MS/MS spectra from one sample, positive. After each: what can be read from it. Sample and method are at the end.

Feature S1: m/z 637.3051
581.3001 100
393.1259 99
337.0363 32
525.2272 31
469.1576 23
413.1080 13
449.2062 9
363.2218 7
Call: Tentative composition C33H51O8P2+. This scan alone may not settle the call. It comes off at 581 s.

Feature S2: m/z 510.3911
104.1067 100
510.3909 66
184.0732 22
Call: Probably LPC O-18:0, C26H56NO6P, as [M+H]+. It comes off at 603 s.
Fragment ions: 510.3909 = C26H57NO6P+ precursor; 184.0732 = C5H15NO4P+; 104.1067 = C5H14NO+

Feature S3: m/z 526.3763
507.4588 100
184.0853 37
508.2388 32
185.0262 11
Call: The ion is C26H55NO7P+. What was isolated is the M+2 isotope of that ion. It comes off at 549 s.

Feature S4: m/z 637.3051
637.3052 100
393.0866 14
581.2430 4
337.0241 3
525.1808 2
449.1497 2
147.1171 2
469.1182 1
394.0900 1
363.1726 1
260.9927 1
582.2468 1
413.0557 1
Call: Tentative composition C33H51O8P2+. It comes off at 579 s.
Fragment ions: 637.3052 = C33H51O8P2+ precursor; 581.2430 = C29H43O8P2+ loss of C4H8; 525.1808 = C25H35O8P2+; 469.1182 = C21H27O8P2+; 449.1497 = C19H31O8P2+; 413.0557 = C17H19O8P2+; 393.0866 = C15H23O8P2+; 363.1726 = C20H28O4P+; 337.0241 = C11H15O8P2+; 260.9927 = C5H11O8P2+; 147.1171 = C11H15+
Structure candidates for C33H50O8P2 [M+H]+, most likely first: 47% CC(C)(C)c1ccc(OP2(=O)OCC3(CO2)COP(=O)(Oc2ccc(C(C)(C)C)cc2C(C)(C)C)OC3)c(C(C)(C)C)c1; 53% none of these

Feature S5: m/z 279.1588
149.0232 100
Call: Likely formula C16H22O4 ([M+H]+, ion C16H23O4+). Likely class: Benzene and substituted derivatives. It comes off at 610 s.
Fragment ions: 149.0232 = C8H5O3+
Structure candidates for C16H22O4 [M+H]+, most likely first: 30% Dibutyl phthalate, CCCCOC(=O)c1ccccc1C(=O)OCCCC; 11% Diisobutyl phthalate, CC(C)COC(=O)c1ccccc1C(=O)OCC(C)C; 7% MEHP, CCCCC(CC)COC(=O)c1ccccc1C(=O)O; 5% Octyl hydrogen phthalate, CCCCCCCCOC(=O)c1ccccc1C(=O)O; 47% none of these

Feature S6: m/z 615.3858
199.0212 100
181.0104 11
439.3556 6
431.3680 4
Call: Tentative composition C34H56NaO8+. It comes off at 577 s.
Fragment ions: 431.3680 = C32H47+; 199.0212 = C6H8NaO6+; 181.0104 = C6H6NaO5+

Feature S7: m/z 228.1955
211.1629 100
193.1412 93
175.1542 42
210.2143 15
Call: Tentative composition C13H26NO2+. This scan alone may not settle the call. Some main peaks are unassigned, so the spectrum may be mixed. It comes off at 592 s.

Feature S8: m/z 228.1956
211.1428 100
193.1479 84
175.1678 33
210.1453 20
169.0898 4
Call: Tentative composition C13H26NO2+. This scan alone may not settle the call. Some main peaks are unassigned, so the spectrum may be mixed. It comes off at 603 s.

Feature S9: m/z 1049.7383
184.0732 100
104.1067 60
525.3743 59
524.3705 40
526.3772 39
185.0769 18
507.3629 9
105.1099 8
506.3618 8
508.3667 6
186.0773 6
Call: The ion is C52H109N2O14P2+. What was isolated is the M+2 isotope of that ion. It comes off at 554 s.

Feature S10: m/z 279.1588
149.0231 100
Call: Likely formula C16H22O4 ([M+H]+, ion C16H23O4+). Likely class: Benzene and substituted derivatives. It comes off at 600 s.
Fragment ions: 149.0231 = C8H5O3+
Structure candidates for C16H22O4 [M+H]+, most likely first: 30% Dibutyl phthalate, CCCCOC(=O)c1ccccc1C(=O)OCCCC; 11% Diisobutyl phthalate, CC(C)COC(=O)c1ccccc1C(=O)OCC(C)C; 8% MEHP, CCCCC(CC)COC(=O)c1ccccc1C(=O)O; 5% Octyl hydrogen phthalate, CCCCCCCCOC(=O)c1ccccc1C(=O)O; 46% none of these

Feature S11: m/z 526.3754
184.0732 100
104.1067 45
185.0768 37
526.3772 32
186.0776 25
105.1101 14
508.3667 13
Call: Tentative composition C26H55NO7P+. What was isolated is the M+2 isotope of that ion. It comes off at 556 s.

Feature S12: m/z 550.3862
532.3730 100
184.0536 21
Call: Tentative composition C28H57NO7P+. This scan alone may not settle the call. It comes off at 570 s.

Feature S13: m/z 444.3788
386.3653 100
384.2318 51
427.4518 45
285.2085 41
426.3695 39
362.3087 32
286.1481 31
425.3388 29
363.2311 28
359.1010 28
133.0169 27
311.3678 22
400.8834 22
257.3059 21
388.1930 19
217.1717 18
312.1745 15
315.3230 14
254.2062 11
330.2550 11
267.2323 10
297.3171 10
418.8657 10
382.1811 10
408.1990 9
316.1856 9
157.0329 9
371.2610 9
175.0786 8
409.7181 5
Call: Reads as siloxane background ion. This scan alone may not settle the call. It comes off at 590 s.

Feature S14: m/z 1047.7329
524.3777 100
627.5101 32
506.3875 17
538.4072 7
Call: The ion is C52H109N2O14P2+. This scan alone may not settle the call. Some main peaks are unassigned, so the spectrum may be mixed. It comes off at 552 s.

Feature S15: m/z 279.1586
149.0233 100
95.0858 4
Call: Likely formula C16H22O4 ([M+H]+, ion C16H23O4+). Likely class: Benzene and substituted derivatives. It comes off at 583 s.
Fragment ions: 149.0233 = C8H5O3+; 95.0858 = C7H11+
Structure candidates for C16H22O4 [M+H]+, most likely first: 30% Dibutyl phthalate, CCCCOC(=O)c1ccccc1C(=O)OCCCC; 6% Diisobutyl phthalate, CC(C)COC(=O)c1ccccc1C(=O)OCC(C)C; 5% Octyl hydrogen phthalate, CCCCCCCCOC(=O)c1ccccc1C(=O)O; 59% none of these

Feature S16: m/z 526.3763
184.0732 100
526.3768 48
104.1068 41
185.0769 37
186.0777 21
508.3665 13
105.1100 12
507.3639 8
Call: Tentative composition C26H55NO7P+. Likely class: Glycerophospholipids. What was isolated is the M+2 isotope of that ion. It comes off at 548 s.

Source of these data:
Source: Homo sapiens
Acquired on: LTQ Velos ETD
Study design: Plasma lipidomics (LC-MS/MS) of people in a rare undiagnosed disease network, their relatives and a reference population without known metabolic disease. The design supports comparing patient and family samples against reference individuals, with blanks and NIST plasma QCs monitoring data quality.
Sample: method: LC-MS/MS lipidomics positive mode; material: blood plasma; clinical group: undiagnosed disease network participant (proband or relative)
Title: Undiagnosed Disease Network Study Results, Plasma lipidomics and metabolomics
